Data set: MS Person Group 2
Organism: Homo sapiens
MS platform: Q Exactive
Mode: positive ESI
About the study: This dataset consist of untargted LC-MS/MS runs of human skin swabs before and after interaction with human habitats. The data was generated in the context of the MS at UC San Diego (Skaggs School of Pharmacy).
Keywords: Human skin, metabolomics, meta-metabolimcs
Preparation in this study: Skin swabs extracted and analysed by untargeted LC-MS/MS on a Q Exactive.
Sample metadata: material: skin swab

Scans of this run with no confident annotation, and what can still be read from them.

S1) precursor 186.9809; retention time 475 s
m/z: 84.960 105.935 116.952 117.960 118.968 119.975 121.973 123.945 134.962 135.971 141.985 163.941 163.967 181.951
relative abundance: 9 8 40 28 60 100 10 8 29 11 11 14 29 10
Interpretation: Likely inorganic or metal-containing ion. Confidence 0.80.

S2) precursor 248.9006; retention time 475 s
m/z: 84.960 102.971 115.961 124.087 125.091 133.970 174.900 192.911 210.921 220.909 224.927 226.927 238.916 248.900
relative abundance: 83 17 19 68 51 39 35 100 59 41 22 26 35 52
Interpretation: Likely inorganic or metal-containing ion. Confidence 0.80.

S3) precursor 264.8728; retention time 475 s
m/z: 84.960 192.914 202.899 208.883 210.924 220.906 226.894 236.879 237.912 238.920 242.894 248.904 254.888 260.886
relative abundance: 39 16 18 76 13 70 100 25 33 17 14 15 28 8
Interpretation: Likely inorganic or metal-containing ion. Confidence 0.80.

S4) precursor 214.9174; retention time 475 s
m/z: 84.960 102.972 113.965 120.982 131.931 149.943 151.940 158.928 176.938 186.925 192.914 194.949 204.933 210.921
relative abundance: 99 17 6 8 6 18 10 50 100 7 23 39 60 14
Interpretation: Likely inorganic or metal-containing ion. Confidence 0.80.

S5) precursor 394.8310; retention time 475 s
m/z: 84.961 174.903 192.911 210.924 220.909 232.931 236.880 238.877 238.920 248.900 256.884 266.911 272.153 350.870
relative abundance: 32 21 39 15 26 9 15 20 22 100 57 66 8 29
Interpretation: Likely inorganic or metal-containing ion. Confidence 0.80.

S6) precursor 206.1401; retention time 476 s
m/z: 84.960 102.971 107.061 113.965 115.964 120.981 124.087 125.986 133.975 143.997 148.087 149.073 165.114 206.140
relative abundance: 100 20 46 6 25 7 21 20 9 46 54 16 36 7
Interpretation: Composition C10H16N5+; not identified further. This scan alone may not settle the call. Some main peaks are unassigned, so the spectrum may be mixed.

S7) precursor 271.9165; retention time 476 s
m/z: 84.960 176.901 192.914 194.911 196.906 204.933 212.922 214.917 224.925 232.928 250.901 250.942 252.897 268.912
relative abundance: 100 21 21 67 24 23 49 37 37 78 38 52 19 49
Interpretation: Likely inorganic or metal-containing ion. Confidence 0.80.

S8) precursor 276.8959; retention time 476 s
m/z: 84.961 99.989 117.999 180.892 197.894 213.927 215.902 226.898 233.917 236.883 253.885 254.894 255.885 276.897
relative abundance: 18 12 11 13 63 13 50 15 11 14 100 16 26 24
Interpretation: Likely inorganic or metal-containing ion. Confidence 0.80.
